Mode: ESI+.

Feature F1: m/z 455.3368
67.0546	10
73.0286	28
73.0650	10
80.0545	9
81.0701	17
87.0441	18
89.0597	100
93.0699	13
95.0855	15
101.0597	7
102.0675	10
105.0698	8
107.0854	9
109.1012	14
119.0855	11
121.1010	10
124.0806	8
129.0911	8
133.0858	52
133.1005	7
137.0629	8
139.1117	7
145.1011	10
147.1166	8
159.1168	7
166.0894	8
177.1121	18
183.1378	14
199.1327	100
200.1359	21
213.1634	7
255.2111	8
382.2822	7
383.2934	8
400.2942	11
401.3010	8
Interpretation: Ion formula probably C26H47O6+. This ion alone may not settle the call. Eluted at 244 s.
Fragment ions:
  m/z 383.2934 C26H39O2+ (loss of H8O4)
  m/z 213.1634 C16H21+
  m/z 199.1327 C11H19O3+
  m/z 183.1378 C11H19O2+
  m/z 159.1168 C12H15+
  m/z 147.1166 C11H15+
  m/z 145.1011 C11H13+
  m/z 139.1117 C9H15O+
  m/z 129.0911 C7H13O2+
  m/z 121.1010 C9H13+
  m/z 119.0855 C9H11+
  m/z 109.1012 C8H13+
  m/z 107.0854 C8H11+
  m/z 105.0698 C8H9+
  m/z 101.0597 C5H9O2+
  m/z 95.0855 C7H11+
  m/z 93.0699 C7H9+
  m/z 87.0441 C4H7O2+
  m/z 81.0701 C6H9+
  m/z 73.0650 C4H9O+
  m/z 73.0286 C3H5O2+
  m/z 67.0546 C5H7+

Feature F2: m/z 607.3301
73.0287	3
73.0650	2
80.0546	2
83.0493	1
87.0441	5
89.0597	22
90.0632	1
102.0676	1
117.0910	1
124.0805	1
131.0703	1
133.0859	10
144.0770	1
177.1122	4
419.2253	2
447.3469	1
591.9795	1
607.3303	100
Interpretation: Ion formula probably C29H51O13+. This scan alone may not settle the call. Eluted at 245 s.
Fragment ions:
  m/z 607.3303 precursor
  m/z 177.1122 C8H17O4+
  m/z 131.0703 C6H11O3+
  m/z 117.0910 C6H13O2+
  m/z 89.0597 C4H9O2+
  m/z 87.0441 C4H7O2+
  m/z 83.0493 C5H7O+
  m/z 73.0650 C4H9O+
  m/z 73.0287 C3H5O2+
Ranked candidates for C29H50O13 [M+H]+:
  15% O=Cc1ccc(OCCOCCOCCOCCOCCOCCOCCOCCOCCOCCOCCO)cc1
  85% other

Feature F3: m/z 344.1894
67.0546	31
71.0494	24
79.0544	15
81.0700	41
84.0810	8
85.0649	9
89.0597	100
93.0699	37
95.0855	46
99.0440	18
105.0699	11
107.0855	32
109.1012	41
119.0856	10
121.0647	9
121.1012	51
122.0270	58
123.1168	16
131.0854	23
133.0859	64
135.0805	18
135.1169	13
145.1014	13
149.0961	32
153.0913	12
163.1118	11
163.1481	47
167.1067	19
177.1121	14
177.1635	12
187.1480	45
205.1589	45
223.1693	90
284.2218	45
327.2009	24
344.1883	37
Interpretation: Ion C17H30NO4S+, likely [M+H]+ of C17H29NO4S; structure open. Eluted at 245 s.
Fragment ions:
  m/z 344.1883 precursor
  m/z 284.2218 C16H30NO3+ (loss of COS)
  m/z 223.1693 C14H23O2+
  m/z 205.1589 C14H21O+
  m/z 187.1480 C14H19+
  m/z 177.1635 C13H21+
  m/z 167.1067 C10H15O2+
  m/z 163.1481 C12H19+
  m/z 163.1118 C11H15O+
  m/z 153.0913 C9H13O2+
  m/z 149.0961 C10H13O+
  m/z 145.1014 C11H13+
  m/z 135.1169 C10H15+
  m/z 135.0805 C9H11O+
  m/z 131.0854 C10H11+
  m/z 123.1168 C9H15+
  m/z 122.0270 C3H8NO2S+
  m/z 121.1012 C9H13+
  m/z 121.0647 C8H9O+
  m/z 119.0856 C9H11+
  m/z 109.1012 C8H13+
  m/z 107.0855 C8H11+
  m/z 105.0699 C8H9+
  m/z 99.0440 C5H7O2+
  m/z 95.0855 C7H11+
  m/z 93.0699 C7H9+
  m/z 85.0649 C5H9O+
  m/z 84.0810 C5H10N+
  m/z 81.0700 C6H9+
  m/z 79.0544 C6H7+
  m/z 71.0494 C4H7O+
  m/z 67.0546 C5H7+

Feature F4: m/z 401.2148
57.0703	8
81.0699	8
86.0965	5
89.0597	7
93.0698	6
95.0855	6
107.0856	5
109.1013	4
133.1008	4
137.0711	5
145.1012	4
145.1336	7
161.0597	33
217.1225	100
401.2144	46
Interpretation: By mass alone: 145.1336 C7H17N2O+, 137.0711 C7H9N2O+, 95.0855 C7H11+, 93.0698 C7H9+, 89.0597 C4H9O2+, 81.0699 C6H9+, 57.0703 C4H9+. Eluted at 246 s.

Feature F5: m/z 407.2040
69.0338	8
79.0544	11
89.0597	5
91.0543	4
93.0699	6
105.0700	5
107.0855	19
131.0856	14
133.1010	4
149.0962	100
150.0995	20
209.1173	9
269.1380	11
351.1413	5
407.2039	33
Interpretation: Ion C20H32NaO7+, likely [M+Na]+ of C20H32O7; structure open. Eluted at 247 s.
Fragment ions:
  m/z 407.2039 precursor
  m/z 351.1413 C16H24NaO7+ (loss of C4H8)
  m/z 269.1380 C14H21O5+
  m/z 209.1173 C12H17O3+
  m/z 149.0962 C10H13O+
  m/z 131.0856 C10H11+
  m/z 107.0855 C8H11+
  m/z 105.0700 C8H9+
  m/z 93.0699 C7H9+
  m/z 91.0543 C7H7+
  m/z 89.0597 C4H9O2+
  m/z 79.0544 C6H7+
  m/z 69.0338 C4H5O+

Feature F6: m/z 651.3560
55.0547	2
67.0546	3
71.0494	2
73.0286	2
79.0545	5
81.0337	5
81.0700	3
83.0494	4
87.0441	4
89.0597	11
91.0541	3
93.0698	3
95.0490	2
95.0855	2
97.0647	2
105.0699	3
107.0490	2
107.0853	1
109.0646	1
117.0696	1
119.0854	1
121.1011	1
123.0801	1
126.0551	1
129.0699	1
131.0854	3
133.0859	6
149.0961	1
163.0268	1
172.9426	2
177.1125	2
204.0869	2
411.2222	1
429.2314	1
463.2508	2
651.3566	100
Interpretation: Ion C29H56NaO14+, likely [M+Na]+ of C29H56O14; structure open. This ion alone may not settle the call. Eluted at 247 s.
Fragment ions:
  m/z 651.3566 precursor
  m/z 463.2508 C20H40NaO10+
  m/z 429.2314 C18H37O11+
  m/z 411.2222 C18H35O10+
  m/z 177.1125 C8H17O4+
  m/z 149.0961 C10H13O+
  m/z 131.0854 C10H11+
  m/z 129.0699 C10H9+
  m/z 123.0801 C8H11O+
  m/z 121.1011 C9H13+
  m/z 119.0854 C9H11+
  m/z 117.0696 C9H9+
  m/z 109.0646 C7H9O+
  m/z 107.0853 C8H11+
  m/z 107.0490 C7H7O+
  m/z 105.0699 C8H9+
  m/z 97.0647 C6H9O+
  m/z 95.0855 C7H11+
  m/z 95.0490 C6H7O+
  m/z 93.0698 C7H9+
  m/z 91.0541 C7H7+
  m/z 89.0597 C4H9O2+
  m/z 87.0441 C4H7O2+
  m/z 83.0494 C5H7O+
  m/z 81.0700 C6H9+
  m/z 81.0337 C5H5O+
  m/z 79.0545 C6H7+
  m/z 73.0286 C3H5O2+
  m/z 71.0494 C4H7O+
  m/z 67.0546 C5H7+
  m/z 55.0547 C4H7+

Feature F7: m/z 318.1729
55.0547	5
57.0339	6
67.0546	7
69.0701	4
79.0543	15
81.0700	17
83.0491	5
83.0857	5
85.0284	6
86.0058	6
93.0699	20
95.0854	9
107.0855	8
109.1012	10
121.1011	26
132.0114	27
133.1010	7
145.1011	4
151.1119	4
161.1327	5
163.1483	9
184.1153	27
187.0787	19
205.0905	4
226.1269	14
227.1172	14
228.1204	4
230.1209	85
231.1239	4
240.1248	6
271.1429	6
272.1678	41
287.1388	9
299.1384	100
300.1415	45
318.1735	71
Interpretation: Ion C15H28NO4S+, likely [M+H]+ of C15H27NO4S; structure open. Eluted at 248 s.
Fragment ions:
  m/z 318.1735 precursor
  m/z 272.1678 C14H26NO2S+ (loss of CH2O2)
  m/z 230.1209 C11H20NO2S+ (loss of C4H8O2)
  m/z 187.0787 C9H15O2S+
  m/z 184.1153 C10H18NS+
  m/z 163.1483 C12H19+
  m/z 161.1327 C12H17+
  m/z 151.1119 C10H15O+
  m/z 145.1011 C11H13+
  m/z 132.0114 C4H6NO2S+
  m/z 121.1011 C9H13+
  m/z 109.1012 C8H13+
  m/z 107.0855 C8H11+
  m/z 95.0854 C7H11+
  m/z 93.0699 C7H9+
  m/z 86.0058 C3H4NS+
  m/z 85.0284 C4H5O2+
  m/z 83.0857 C6H11+
  m/z 83.0491 C5H7O+
  m/z 81.0700 C6H9+
  m/z 79.0543 C6H7+
  m/z 69.0701 C5H9+
  m/z 67.0546 C5H7+
  m/z 57.0339 C3H5O+
  m/z 55.0547 C4H7+

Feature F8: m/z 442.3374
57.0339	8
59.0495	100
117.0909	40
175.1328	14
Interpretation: Likely PPG (7), CC(O)COC(C)COC(C)COC(C)COC(C)COC(C)COC(C)CO (C21H44O8, [M+NH4]+). Likely class: Organooxygen compounds. Eluted at 249 s.
Fragment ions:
  m/z 175.1328 C9H19O3+
  m/z 117.0909 C6H13O2+
  m/z 59.0495 C3H7O+
  m/z 57.0339 C3H5O+
Ranked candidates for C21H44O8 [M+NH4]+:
  86% PPG (7), CC(O)COC(C)COC(C)COC(C)COC(C)COC(C)COC(C)CO
  3% CC(O)COCC(C)OCC(C)OCC(C)OCC(C)OCC(C)OCC(C)O
  11% other

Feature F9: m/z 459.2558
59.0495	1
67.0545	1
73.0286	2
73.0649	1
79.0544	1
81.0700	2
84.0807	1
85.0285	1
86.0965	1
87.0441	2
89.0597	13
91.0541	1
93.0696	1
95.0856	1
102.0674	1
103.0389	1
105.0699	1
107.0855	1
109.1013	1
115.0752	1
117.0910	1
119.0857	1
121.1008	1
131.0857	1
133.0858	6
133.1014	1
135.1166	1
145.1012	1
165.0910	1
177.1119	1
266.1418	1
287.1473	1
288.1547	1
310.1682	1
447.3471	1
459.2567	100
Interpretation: By mass alone: 145.1012 C11H13+, 135.1166 C10H15+, 131.0857 C10H11+, 121.1008 C9H13+, 119.0857 C9H11+, 115.0752 C6H11O2+, 109.1013 C8H13+, 107.0855 C8H11+, 103.0389 C4H7O3+, 95.0856 C7H11+, 93.0696 C7H9+, 91.0541 C7H7+, 89.0597 C4H9O2+, 87.0441 C4H7O2+, 86.0965 C5H12N+, 85.0285 C4H5O2+, 81.0700 C6H9+, 79.0544 C6H7+, 73.0649 C4H9O+, 73.0286 C3H5O2+, 67.0545 C5H7+, 59.0495 C3H7O+. Commonly read as 89.0597 (polyethylene glycol unit), though other structures fit. Formula candidates: C21H40NaO9+, score 0.15. Eluted at 249 s.

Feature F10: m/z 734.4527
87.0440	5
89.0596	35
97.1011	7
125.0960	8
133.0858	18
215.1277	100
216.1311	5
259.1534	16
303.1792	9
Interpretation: Ion C33H68NO16+, likely [M+NH4]+ of C33H64O16; structure open. Eluted at 251 s.
Fragment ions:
  m/z 303.1792 C15H27O6+
  m/z 259.1534 C13H23O5+
  m/z 215.1277 C11H19O4+
  m/z 125.0960 C8H13O+
  m/z 97.1011 C7H13+
  m/z 89.0596 C4H9O2+
  m/z 87.0440 C4H7O2+

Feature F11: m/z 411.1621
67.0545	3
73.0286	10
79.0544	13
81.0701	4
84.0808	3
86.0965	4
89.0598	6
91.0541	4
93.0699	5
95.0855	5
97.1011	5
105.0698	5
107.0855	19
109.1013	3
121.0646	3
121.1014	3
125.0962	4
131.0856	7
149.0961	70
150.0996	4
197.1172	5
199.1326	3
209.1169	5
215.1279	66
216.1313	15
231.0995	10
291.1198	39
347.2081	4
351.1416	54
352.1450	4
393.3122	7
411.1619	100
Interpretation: Ion formula probably C18H28NaO9+. Eluted at 251 s.
Fragment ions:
  m/z 411.1619 precursor
  m/z 351.1416 C16H24NaO7+ (loss of C2H4O2)
  m/z 291.1198 C14H20NaO5+
  m/z 231.0995 C12H16NaO3+
  m/z 215.1279 C11H19O4+
  m/z 209.1169 C12H17O3+
  m/z 199.1326 C11H19O3+
  m/z 197.1172 C11H17O3+
  m/z 149.0961 C10H13O+
  m/z 131.0856 C10H11+
  m/z 125.0962 C8H13O+
  m/z 121.1014 C9H13+
  m/z 121.0646 C8H9O+
  m/z 109.1013 C8H13+
  m/z 107.0855 C8H11+
  m/z 105.0698 C8H9+
  m/z 97.1011 C7H13+
  m/z 95.0855 C7H11+
  m/z 93.0699 C7H9+
  m/z 91.0541 C7H7+
  m/z 89.0598 C4H9O2+
  m/z 81.0701 C6H9+
  m/z 79.0544 C6H7+
  m/z 73.0286 C3H5O2+
  m/z 67.0545 C5H7+

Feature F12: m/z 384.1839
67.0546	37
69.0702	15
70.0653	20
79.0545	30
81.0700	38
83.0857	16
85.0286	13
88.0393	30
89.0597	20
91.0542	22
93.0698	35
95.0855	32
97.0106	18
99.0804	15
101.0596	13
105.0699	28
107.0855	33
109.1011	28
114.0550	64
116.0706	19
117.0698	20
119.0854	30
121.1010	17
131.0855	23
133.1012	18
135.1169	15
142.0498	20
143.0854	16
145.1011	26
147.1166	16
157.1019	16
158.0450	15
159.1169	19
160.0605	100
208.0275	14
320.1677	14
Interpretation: Ion formula probably C19H30NO5S+. This scan alone may not settle the call. Eluted at 252 s.
Fragment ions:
  m/z 320.1677 C18H26NO2S+ (loss of CH2O2 + H2O)
  m/z 208.0275 C6H10NO5S+
  m/z 160.0605 C6H10NO4+
  m/z 159.1169 C12H15+
  m/z 158.0450 C6H8NO4+
  m/z 157.1019 C12H13+
  m/z 147.1166 C11H15+
  m/z 145.1011 C11H13+
  m/z 143.0854 C11H11+
  m/z 142.0498 C6H8NO3+
  m/z 135.1169 C10H15+
  m/z 131.0855 C10H11+
  m/z 121.1010 C9H13+
  m/z 119.0854 C9H11+
  m/z 117.0698 C9H9+
  m/z 116.0706 C5H10NO2+
  m/z 114.0550 C5H8NO2+
  m/z 109.1011 C8H13+
  m/z 107.0855 C8H11+
  m/z 105.0699 C8H9+
  m/z 101.0596 C5H9O2+
  m/z 99.0804 C6H11O+
  m/z 97.0106 C5H5S+
  m/z 95.0855 C7H11+
  m/z 93.0698 C7H9+
  m/z 91.0542 C7H7+
  m/z 88.0393 C3H6NO2+
  m/z 85.0286 C4H5O2+
  m/z 83.0857 C6H11+
  m/z 81.0700 C6H9+
  m/z 79.0545 C6H7+
  m/z 70.0653 C4H8N+
  m/z 69.0702 C5H9+
  m/z 67.0546 C5H7+
Ranked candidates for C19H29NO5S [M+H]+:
  10% CC12CCC3C(C(O)C=C4CC(OS(N)(=O)=O)CCC43C)C1CCC2=O
  90% other

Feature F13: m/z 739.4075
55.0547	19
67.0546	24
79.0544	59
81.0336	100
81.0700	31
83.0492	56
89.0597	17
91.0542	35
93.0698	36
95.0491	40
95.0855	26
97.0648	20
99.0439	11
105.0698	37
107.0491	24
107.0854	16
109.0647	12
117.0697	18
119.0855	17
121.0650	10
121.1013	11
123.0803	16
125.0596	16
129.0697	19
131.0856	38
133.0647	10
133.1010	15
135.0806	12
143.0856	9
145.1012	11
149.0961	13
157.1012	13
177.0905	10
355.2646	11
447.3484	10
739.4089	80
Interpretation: Ion C33H64NaO16+, likely [M+Na]+ of C33H64O16; structure open. This ion alone may not settle the call. Eluted at 252 s.
Fragment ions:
  m/z 739.4089 precursor
  m/z 177.0905 C11H13O2+
  m/z 157.1012 C12H13+
  m/z 149.0961 C10H13O+
  m/z 145.1012 C11H13+
  m/z 143.0856 C11H11+
  m/z 135.0806 C9H11O+
  m/z 133.0647 C9H9O+
  m/z 131.0856 C10H11+
  m/z 129.0697 C10H9+
  m/z 125.0596 C7H9O2+
  m/z 123.0803 C8H11O+
  m/z 121.1013 C9H13+
  m/z 121.0650 C8H9O+
  m/z 119.0855 C9H11+
  m/z 117.0697 C9H9+
  m/z 109.0647 C7H9O+
  m/z 107.0854 C8H11+
  m/z 107.0491 C7H7O+
  m/z 105.0698 C8H9+
  m/z 99.0439 C5H7O2+
  m/z 97.0648 C6H9O+
  m/z 95.0855 C7H11+
  m/z 95.0491 C6H7O+
  m/z 93.0698 C7H9+
  m/z 91.0542 C7H7+
  m/z 89.0597 C4H9O2+
  m/z 83.0492 C5H7O+
  m/z 81.0700 C6H9+
  m/z 81.0336 C5H5O+
  m/z 79.0544 C6H7+
  m/z 67.0546 C5H7+
  m/z 55.0547 C4H7+

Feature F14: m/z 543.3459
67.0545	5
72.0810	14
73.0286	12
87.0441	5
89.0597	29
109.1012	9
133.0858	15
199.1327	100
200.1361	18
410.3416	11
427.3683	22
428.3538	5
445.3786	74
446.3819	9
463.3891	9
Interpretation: By mass alone: 109.1012 C8H13+, 89.0597 C4H9O2+, 87.0441 C4H7O2+, 73.0286 C3H5O2+, 72.0810 C4H10N+. Commonly read as 89.0597 (polyethylene glycol unit), though other structures fit. Eluted at 253 s.

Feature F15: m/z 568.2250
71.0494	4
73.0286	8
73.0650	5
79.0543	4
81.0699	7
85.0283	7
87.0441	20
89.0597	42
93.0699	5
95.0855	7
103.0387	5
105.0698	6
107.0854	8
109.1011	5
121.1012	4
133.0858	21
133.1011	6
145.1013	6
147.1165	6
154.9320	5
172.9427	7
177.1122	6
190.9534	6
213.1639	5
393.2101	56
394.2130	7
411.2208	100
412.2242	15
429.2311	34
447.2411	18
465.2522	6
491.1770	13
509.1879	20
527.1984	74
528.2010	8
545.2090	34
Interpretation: By mass alone: 147.1165 C11H15+, 145.1013 C11H13+, 109.1011 C8H13+, 107.0854 C8H11+, 105.0698 C8H9+, 95.0855 C7H11+, 93.0699 C7H9+, 89.0597 C4H9O2+, 87.0441 C4H7O2+, 85.0283 C4H5O2+, 81.0699 C6H9+, 73.0286 C3H5O2+. Commonly read as 89.0597 (polyethylene glycol unit), though other structures fit. Eluted at 253 s.

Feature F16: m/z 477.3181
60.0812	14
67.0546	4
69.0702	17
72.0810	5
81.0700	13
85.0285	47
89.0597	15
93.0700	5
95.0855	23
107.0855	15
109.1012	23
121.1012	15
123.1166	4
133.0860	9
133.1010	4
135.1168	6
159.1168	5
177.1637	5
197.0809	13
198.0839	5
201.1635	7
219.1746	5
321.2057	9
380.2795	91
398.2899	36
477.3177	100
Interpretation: By mass alone: 159.1168 C12H15+, 135.1168 C10H15+, 121.1012 C9H13+, 109.1012 C8H13+, 107.0855 C8H11+, 95.0855 C7H11+, 93.0700 C7H9+, 89.0597 C4H9O2+, 85.0285 C4H5O2+, 81.0700 C6H9+, 72.0810 C4H10N+, 69.0702 C5H9+, 60.0812 C3H10N+. Commonly read as 89.0597 (polyethylene glycol unit), 85.0285 (the acylcarnitine marker), though other structures fit. Eluted at 253 s.

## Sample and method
Organism or sample type: Homo sapiens
MS platform: Q Exactive
Study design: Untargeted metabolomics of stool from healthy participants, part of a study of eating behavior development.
Clinical group: healthy
Material: stool
Extract: ethanol-water (9:1)
Method: C18 RP-UHPLC, Q Exactive, positive mode
Study: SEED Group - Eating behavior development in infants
